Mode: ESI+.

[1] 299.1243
m/z 194.0811 1000 "C10H12NO3+", 222.0762 617 "C11H12NO4+", 178.0863 537 "C10H12NO2+", 246.0762 292 "C13H12NO4+", 132.0805 239 "C9H10N+", 264.0869 217 "C13H14NO5+", 236.0921 210 "C12H14NO4+", 148.0754 195 "C9H10NO+", 166.0861 191 "C9H12NO2+", 160.0755 188 "C10H10NO+", 150.0912 188 "C9H12NO+", 87.0446 186 "C4H7O2+", 221.0921 179 "C11H13N2O3+", 176.0706 172 "C10H10NO2+", 192.1015 137 "C11H14NO2+", 204.0656 136 "C11H10NO3+", 150.0548 135 "C8H8NO2+", 160.0392 134 "C9H6NO2+", 108.0445 132 "C6H6NO+", 175.0867 107 "C10H11N2O+", 196.0962 96 "C10H14NO3+", 209.0919 93 "C10H13N2O3+", 203.0819 90 "C11H11N2O2+", 136.0393 87 "C7H6NO2+", 135.0551 82 "C7H7N2O+", 195.0845 76, 218.0813 76 "C12H12NO3+", 206.0813 70 "C11H12NO3+", 132.0439 64 "C8H6NO+", 223.0801 57, 174.0915 55 "C11H12NO+", 177.1020 53 "C10H13N2O+", 149.0810 49, 136.0753 48 "C8H10NO+", 219.1129 48 "C12H15N2O2+", 179.0889 45.
Assignment: Ion formula probably C13H19N2O6+. RT 0.8 min.

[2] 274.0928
m/z 130.0496 1000 "C5H8NO3+", 97.0285 752 "C5H5O2+", 192.0658 705 "C10H10NO3+", 164.0712 674 "C9H10NO2+", 129.0653 547, 195.0765 532, 256.1278 466, 213.0868 438, 114.0549 416 "C5H8NO2+", 154.0498 390 "C7H8NO3+", 142.0501 349 "C6H8NO3+", 238.0700 335 "C11H12NO5+", 84.0449 330 "C4H6NO+", 109.0286 262 "C6H5O2+", 126.0550 215 "C6H8NO2+", 272.1140 189, 111.0426 174, 255.0987 163, 165.1018 162, 141.0652 158, 136.0759 147 "C8H10NO+", 108.0446 146 "C6H6NO+", 127.0382 136 "C6H7O3+", 122.0599 135 "C7H8NO+", 183.0768 135, 255.1349 134, 237.0871 131, 138.0547 124 "C7H8NO2+", 95.0605 119, 182.0817 117 "C9H12NO3+", 210.0778 115, 110.0598 114 "C6H8NO+", 183.1124 112, 153.0652 107, 225.0887 104, 179.0816 101.
Assignment: Composition C11H16NO7+; not identified further. This scan alone may not settle the call. RT 0.3 min.
Chance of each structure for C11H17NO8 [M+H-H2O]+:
- O=C(O)C1CCC(=O)N1CC1(O)OCC(O)C(O)C1O, p=7%
- N-Fructosyl pyroglutamate, O=C(O)C1CCC(=O)N1CC1(O)OC(CO)C(O)C1O, p=7%
- other, p=86%

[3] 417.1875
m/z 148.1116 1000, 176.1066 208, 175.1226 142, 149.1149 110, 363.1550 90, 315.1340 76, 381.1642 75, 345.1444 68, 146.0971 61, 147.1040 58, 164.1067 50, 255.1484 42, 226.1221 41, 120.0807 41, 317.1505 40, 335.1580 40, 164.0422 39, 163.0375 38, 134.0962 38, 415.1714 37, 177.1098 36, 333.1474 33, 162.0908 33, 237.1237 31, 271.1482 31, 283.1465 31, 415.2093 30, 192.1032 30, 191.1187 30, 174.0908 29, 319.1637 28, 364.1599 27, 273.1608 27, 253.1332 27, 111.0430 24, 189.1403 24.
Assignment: By mass alone: 164.1067 C10H14NO+, 148.1116 C10H14N+. RT 0.8 min.

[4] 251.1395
m/z 163.0390 1000 "C9H7O3+ caffeoyl acylium", 135.0438 368 "C8H7O2+ from *C=Cc1ccc(O)c(O)c1", 145.0283 224, 117.0333 137 "C8H5O+", 164.0417 77, 148.1116 58 "C10H14N+", 89.0387 44 "C7H5+", 136.0470 30, 149.1077 28, 175.1232 21, 107.0491 21, 146.0303 18, 159.0921 16, 177.1022 14, 234.1120 14, 147.0909 14, 135.0911 12, 145.0755 11, 173.1067 11, 72.0828 11, 187.1236 11, 251.1410 10 "precursor", 120.0810 10.
Assignment: [M+H]+ of C13H18N2O3, probably Caffeoyl putrescin, NCCCCNC(=O)C=Cc1ccc(O)c(O)c1. Likely class: Cinnamic acids and derivatives. RT 0.7 min.
Chance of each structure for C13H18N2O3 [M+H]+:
- Caffeoyl putrescin, NCCCCNC(=O)C=Cc1ccc(O)c(O)c1, p=88%
- other, p=12%

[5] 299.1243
m/z 194.0814 1000 "C10H12NO3+", 222.0757 624 "C11H12NO4+", 178.0859 545 "C10H12NO2+", 264.0871 298 "C13H14NO5+", 246.0763 272 "C13H12NO4+", 236.0925 255 "C12H14NO4+", 209.1646 248, 221.0916 213 "C11H13N2O3+", 166.0869 188 "C9H12NO2+", 150.0547 181 "C8H8NO2+", 148.0757 179 "C9H10NO+", 175.0861 179 "C10H11N2O+", 150.0908 176 "C9H12NO+", 160.0756 172 "C10H10NO+", 87.0443 150 "C4H7O2+", 176.0711 145 "C10H10NO2+", 108.0441 139 "C6H6NO+", 160.0388 133 "C9H6NO2+", 218.0809 125 "C12H12NO3+", 196.0957 121 "C10H14NO3+", 204.0662 115 "C11H10NO3+", 297.1815 109, 209.0937 107, 209.1279 107 "C11H17N2O2+", 195.0841 103, 203.0811 100 "C11H11N2O2+", 206.0798 93, 121.0659 82, 135.0553 78 "C7H7N2O+", 136.0411 78, 198.1121 73 "C10H16NO3+", 174.0910 72 "C11H12NO+", 223.0809 70, 136.0765 68 "C8H10NO+", 132.0437 66 "C8H6NO+", 151.0894 63.
Assignment: Ion formula probably C13H19N2O6+. RT 0.7 min.

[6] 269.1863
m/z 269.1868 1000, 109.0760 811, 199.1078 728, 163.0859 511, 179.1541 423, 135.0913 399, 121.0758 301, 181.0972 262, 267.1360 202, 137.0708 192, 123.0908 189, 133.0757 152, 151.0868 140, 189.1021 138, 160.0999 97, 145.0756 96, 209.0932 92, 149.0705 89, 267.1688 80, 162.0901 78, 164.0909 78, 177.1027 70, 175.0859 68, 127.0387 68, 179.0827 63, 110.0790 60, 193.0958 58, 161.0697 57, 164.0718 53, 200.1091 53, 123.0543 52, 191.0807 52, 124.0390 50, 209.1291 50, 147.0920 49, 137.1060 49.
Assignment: By mass alone: 151.0868 C8H11N2O+, 137.0708 C7H9N2O+, 135.0913 C8H11N2+, 127.0387 C6H7O3+, 124.0390 C6H6NO2+, 123.0908 C7H11N2+, 121.0758 C7H9N2+, 109.0760 C6H9N2+. Ranked ion formulas (unconfirmed): C14H25N2O3+ (score 0.46, explains 72%). RT 0.6 min.

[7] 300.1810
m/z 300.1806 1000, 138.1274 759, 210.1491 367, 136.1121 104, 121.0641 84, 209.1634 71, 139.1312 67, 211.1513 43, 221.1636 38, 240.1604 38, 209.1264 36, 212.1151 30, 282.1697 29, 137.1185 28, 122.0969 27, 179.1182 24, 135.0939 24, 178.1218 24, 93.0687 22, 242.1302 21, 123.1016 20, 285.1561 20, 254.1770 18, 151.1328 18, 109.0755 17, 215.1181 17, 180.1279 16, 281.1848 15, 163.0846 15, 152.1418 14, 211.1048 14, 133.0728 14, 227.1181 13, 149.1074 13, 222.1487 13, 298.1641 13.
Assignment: Neutral losses: C6H10O5 to 138.1274. Ranked ion formulas (unconfirmed): C15H26NO5+ (score 0.94, explains 56%). The first would be C15H25NO5 as [M+H]+. Assuming C15H26NO5+: fragment formulas: 210.1491 C12H20NO2+, 138.1274 C9H16N+, 136.1121 C9H14N+, 121.0641 C8H9O+. RT 1.2 min.

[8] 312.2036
m/z 253.1545 1000 "C13H21N2O3+", 163.1229 618 "C10H15N2+", 235.1446 372 "C13H19N2O2+", 217.1337 366 "C13H17N2O+", 312.2032 279 "precursor", 175.1228 214 "C11H15N2+", 260.1390 193, 222.1714 129 "C11H20N5+", 254.1586 128, 189.1381 122 "C12H17N2+", 162.1148 122 "C10H14N2+•", 205.1353 116, 295.1761 107 "C14H23N4O3+", 253.1093 94, 278.1479 90, 164.1250 75, 191.1187 73, 218.1312 64, 147.0913 59 "C9H11N2+", 277.1650 57 "C14H21N4O2+", 163.0878 55, 161.1060 52, 207.1125 52 "C11H15N2O2+", 121.0747 43, 293.1465 40, 236.1470 38, 153.0657 35, 176.1271 35, 187.1217 33, 310.1449 32, 122.0844 32, 145.0757 31, 135.0910 29, 148.0994 28, 149.1091 27, 176.0949 27.
Assignment: Ion formula probably C14H26N5O3+. RT 0.8 min.

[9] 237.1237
m/z 148.1118 1000 "C10H14N+", 175.1221 236 "C11H15N2+", 133.0875 180, 120.0805 165 "C8H10N+", 149.1117 145, 132.0798 136 "C9H10N+", 158.0966 136 "C11H12N+", 146.0937 130, 149.0697 113, 94.0655 111 "C6H8N+", 179.1177 99 "C10H15N2O+", 163.1220 94 "C10H15N2+", 84.0813 88 "C5H10N+", 147.0928 86, 161.1066 81 "C10H13N2+", 235.1442 71, 148.0773 70, 217.0969 70, 176.1069 69 "C11H14NO+", 134.0961 68 "C9H12N+", 136.1111 66 "C9H14N+", 108.0446 64 "C6H6NO+", 143.0727 61, 237.1229 59 "precursor", 135.0919 58, 121.0753 56 "C7H9N2+", 163.0849 51, 96.0808 48 "C6H10N+", 82.0654 47 "C5H8N+", 150.0926 45, 106.0654 44 "C7H8N+", 145.0768 40 "C9H9N2+", 191.1184 40, 177.1021 39, 131.0702 38, 235.1087 38.
Assignment: Likely formula C12H16N2O3 ([M+H]+, ion C12H17N2O3+). RT 0.7 min.

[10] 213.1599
m/z 133.0764 1000 "C8H9N2+", 145.0752 673, 147.0905 658 "C9H11N2+", 121.0748 625, 151.0864 617 "C8H11N2O+", 163.0850 549, 151.1231 433 "C9H15N2+", 167.0701 416, 135.0910 393 "C8H11N2+", 122.0828 339 "C7H10N2+•", 176.0687 292, 152.0938 291 "C8H12N2O+•", 132.0690 280, 136.0763 275 "C8H10NO+", 123.0917 272 "C7H11N2+", 134.0830 270 "C8H10N2+•", 165.1003 251, 195.1483 235 "C11H19N2O+", 148.0983 225 "C9H12N2+•", 193.0977 223, 175.0845 212, 150.0923 207, 149.0695 203, 138.1123 167, 152.0705 166, 126.0538 161 "C6H8NO2+", 159.0911 158, 109.0758 153 "C6H9N2+", 139.0871 151 "C7H11N2O+", 140.0716 148, 211.1455 139, 213.1609 138 "precursor", 119.0597 137, 124.0779 137, 146.0813 131, 70.0659 130 "C4H8N+".
Assignment: Likely formula C11H20N2O2 ([M+H]+, ion C11H21N2O2+). RT 0.6 min.

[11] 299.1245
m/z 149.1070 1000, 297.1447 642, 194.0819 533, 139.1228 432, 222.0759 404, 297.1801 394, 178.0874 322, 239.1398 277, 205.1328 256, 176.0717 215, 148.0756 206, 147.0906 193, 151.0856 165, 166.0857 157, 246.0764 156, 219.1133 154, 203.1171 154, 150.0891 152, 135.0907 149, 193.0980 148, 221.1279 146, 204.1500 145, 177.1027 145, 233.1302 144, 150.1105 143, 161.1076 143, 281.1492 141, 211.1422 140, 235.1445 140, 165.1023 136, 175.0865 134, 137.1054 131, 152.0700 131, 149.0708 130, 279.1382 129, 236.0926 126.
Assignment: Reads as calcium adduct ion (CaC10H24N2O4Na+). RT 0.4 min.

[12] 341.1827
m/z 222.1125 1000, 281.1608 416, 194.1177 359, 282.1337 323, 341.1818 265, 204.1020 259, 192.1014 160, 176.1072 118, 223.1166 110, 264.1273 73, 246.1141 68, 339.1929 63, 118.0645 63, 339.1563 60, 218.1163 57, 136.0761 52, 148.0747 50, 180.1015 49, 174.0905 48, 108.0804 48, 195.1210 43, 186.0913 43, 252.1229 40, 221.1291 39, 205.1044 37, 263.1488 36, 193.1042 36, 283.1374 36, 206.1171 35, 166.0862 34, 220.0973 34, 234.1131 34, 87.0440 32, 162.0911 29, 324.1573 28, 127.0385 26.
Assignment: Neutral losses: C2H4O2 to 281.1608. Ranked ion formulas (unconfirmed): C15H25N4O5+ (score 0.84, explains 86%). The first would be C15H24N4O5 as [M+H]+. Assuming C15H25N4O5+: assigned ions: 282.1337 C14H20NO5+, 281.1608 C13H21N4O3+, 222.1125 C12H16NO3+, 218.1163 C13H16NO2+, 204.1020 C12H14NO2+, 194.1177 C11H16NO2+, 192.1014 C11H14NO2+, 186.0913 C12H12NO+, 180.1015 C10H14NO2+, 176.1072 C11H14NO+, 174.0905 C11H12NO+, 148.0747 C9H10NO+, 136.0761 C8H10NO+, 118.0645 C8H8N+, 108.0804 C7H10N+. RT 0.6 min.

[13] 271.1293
m/z 147.0914 1000 "C9H11N2+", 177.1021 754 "C10H13N2O+", 135.0912 718 "C8H11N2+", 163.0859 687 "C9H11N2O+", 175.0871 667 "C10H11N2O+", 189.1022 649 "C11H13N2O+", 193.0972 606 "C10H13N2O2+", 213.1232 469 "C10H17N2O3+", 253.1182 464 "C12H17N2O4+", 219.1126 451, 133.0753 411 "C8H9N2+", 145.0753 398 "C9H9N2+", 127.0381 391 "C6H7O3+", 159.0913 377 "C10H11N2+", 207.1127 371 "C11H15N2O2+", 191.1181 371 "C11H15N2O+", 161.1071 367 "C10H13N2+", 162.0787 365 "C9H10N2O+•", 121.0757 336 "C7H9N2+", 123.0911 293 "C7H11N2+", 235.1079 292 "C12H15N2O3+", 134.0826 286, 255.1337 282, 161.0717 280 "C9H9N2O+", 146.0829 260 "C9H10N2+•", 148.0979 253, 253.1544 253, 164.0930 251, 217.0972 220 "C12H13N2O2+", 192.0649 217 "C10H10NO3+", 147.0549 214 "C8H7N2O+", 205.0960 214 "C11H13N2O2+", 165.1017 210 "C9H13N2O+", 237.1223 209, 149.1072 200 "C9H13N2+", 271.1297 200 "precursor".
Assignment: Ion formula probably C12H19N2O5+. This scan alone may not settle the call. RT 0.5 min.

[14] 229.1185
m/z 138.0776 1000 "C7H10N2O+•", 137.1064 902 "C8H13N2+", 151.0860 540 "C8H11N2O+", 122.0840 519 "C7H10N2+•", 139.0860 385 "C7H11N2O+", 109.0771 290, 137.0707 263 "C7H9N2O+", 135.0904 261, 123.0903 256, 149.1060 252, 227.1373 215, 142.0493 212 "C6H8NO3+", 145.0729 200, 211.1424 178, 147.0919 171 "C9H11N2+", 163.0883 164, 150.1143 159 "C9H14N2+•", 152.0924 141 "C5H14NO4+", 136.0771 139, 166.0842 138, 121.0734 138, 111.0904 137, 209.1239 135, 171.0909 133, 165.1023 132 "C9H13N2O+", 94.0649 128 "C6H8N+", 187.0860 126, 193.1321 125, 163.1233 124, 152.0698 123 "C8H10NO2+", 191.1163 118, 175.1249 118, 159.0903 116, 124.0732 110, 138.1107 110, 229.1167 106 "precursor".
Assignment: Likely formula C10H16N2O4 ([M+H]+, ion C10H17N2O4+). Likely class: Diazines. This scan alone may not settle the call. RT 0.5 min.
Chance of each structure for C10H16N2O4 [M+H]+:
- 1-(5,6-dimethylpyrazin-2-yl)butane-1,2,3,4-tetrol, Cc1ncc(C(O)C(O)C(O)CO)nc1C, p=10%
- 1-(5-ethylpyrazin-2-yl)butane-1,2,3,4-tetrol, CCc1cnc(C(O)C(O)C(O)CO)cn1, p=4%
- other, p=86%

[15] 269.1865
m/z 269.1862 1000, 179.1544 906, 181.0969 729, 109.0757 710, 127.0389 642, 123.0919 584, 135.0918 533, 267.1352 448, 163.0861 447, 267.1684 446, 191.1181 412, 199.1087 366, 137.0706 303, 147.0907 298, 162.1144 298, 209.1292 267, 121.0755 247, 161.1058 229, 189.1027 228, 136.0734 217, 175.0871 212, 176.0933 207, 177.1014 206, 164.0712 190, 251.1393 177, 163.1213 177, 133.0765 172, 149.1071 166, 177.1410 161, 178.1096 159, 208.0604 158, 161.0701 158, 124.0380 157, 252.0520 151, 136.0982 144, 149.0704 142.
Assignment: By mass alone: 149.1071 C9H13N2+, 137.0706 C7H9N2O+, 135.0918 C8H11N2+, 127.0389 C6H7O3+, 123.0919 C7H11N2+, 121.0755 C7H9N2+, 109.0757 C6H9N2+. Ranked ion formulas (unconfirmed): C14H25N2O3+ (score 0.43, explains 68%). RT 0.6 min.

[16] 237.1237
m/z 148.1114 1000 "C10H14N+", 235.1444 550, 107.0602 429 "C6H7N2+", 108.0450 415 "C6H6NO+", 135.0915 340 "C8H11N2+", 147.0919 336 "C9H11N2+", 166.0874 328, 120.0810 327 "C8H10N+", 175.1209 305, 123.0911 293 "C7H11N2+", 134.0938 292, 179.1187 275, 146.0860 274, 217.0956 269, 133.0787 246, 149.1075 241 "C9H13N2+", 136.1091 226, 149.0687 218, 161.0719 217, 121.0749 216 "C7H9N2+", 194.0801 214 "C10H12NO3+", 177.1004 206, 135.0555 195 "C7H7N2O+", 237.1211 191 "precursor", 163.1218 189 "C10H15N2+", 163.0512 187, 159.0916 187 "C10H11N2+", 161.1042 176, 158.0938 158, 106.0641 153 "C7H8N+", 148.0773 143, 164.0704 143 "C9H10NO2+", 110.0606 136 "C6H8NO+", 150.0926 134, 132.0824 134, 151.0862 124 "C8H11N2O+".
Assignment: Likely formula C12H16N2O3 ([M+H]+, ion C12H17N2O3+). RT 0.8 min.

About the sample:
Species: Solanum tuberosum
MS platform: maXis
Preparation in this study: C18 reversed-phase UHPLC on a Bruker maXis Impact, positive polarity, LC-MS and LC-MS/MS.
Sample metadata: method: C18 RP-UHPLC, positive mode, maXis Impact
Study: Food potato 2018
